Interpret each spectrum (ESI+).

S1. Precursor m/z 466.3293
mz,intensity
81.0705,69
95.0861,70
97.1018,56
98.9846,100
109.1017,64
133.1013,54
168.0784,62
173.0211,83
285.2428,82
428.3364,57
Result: Ion C23H49NO6P+, likely [M+H]+ of C23H48NO6P; structure open. This scan alone may not settle the call. (p = 0.87). RT = 10.4 min.
Peak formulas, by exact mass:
  m/z 81.0705 C6H9+
  m/z 95.0861 C7H11+
  m/z 97.1018 C7H13+
  m/z 98.9846 H4O4P+
  m/z 109.1017 C8H13+
  m/z 168.0784 C5H15NO3P+
  m/z 173.0211 C3H10O6P+
  m/z 285.2428 C17H33O3+ (loss of C6H16NO3P)

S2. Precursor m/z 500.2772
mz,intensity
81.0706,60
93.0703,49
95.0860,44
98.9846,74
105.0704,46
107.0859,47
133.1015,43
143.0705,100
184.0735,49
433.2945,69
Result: Ion C25H43NO7P+, likely [M+H]+ of C25H42NO7P; structure open. (p = 0.84). RT = 10.5 min.
Peak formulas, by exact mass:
  m/z 81.0706 C6H9+
  m/z 93.0703 C7H9+
  m/z 95.0860 C7H11+
  m/z 98.9846 H4O4P+
  m/z 105.0704 C8H9+
  m/z 107.0859 C8H11+
  m/z 143.0705 C7H11O3+
  m/z 184.0735 C5H15NO4P+

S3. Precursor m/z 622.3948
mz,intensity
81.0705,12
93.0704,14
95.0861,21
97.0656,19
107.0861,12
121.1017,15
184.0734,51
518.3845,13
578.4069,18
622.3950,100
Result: Mass differences fit CO2 to 578.4069. Formula candidates: C34H56NO9+ (score 0.80, explains 100%). Under C34H56NO9+: fragments: 578.4069 C33H56NO7+, 518.3845 C31H52NO5+, 107.0861 C8H11+, 97.0656 C6H9O+, 95.0861 C7H11+, 93.0704 C7H9+, 81.0705 C6H9+. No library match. RT = 10.5 min

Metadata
Source given for the study: environmental samples
Acquired on: Q Exactive
Preparation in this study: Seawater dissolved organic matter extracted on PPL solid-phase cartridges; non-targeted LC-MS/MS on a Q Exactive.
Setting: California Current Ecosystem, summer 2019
Extract: PPL solid-phase extraction
Material: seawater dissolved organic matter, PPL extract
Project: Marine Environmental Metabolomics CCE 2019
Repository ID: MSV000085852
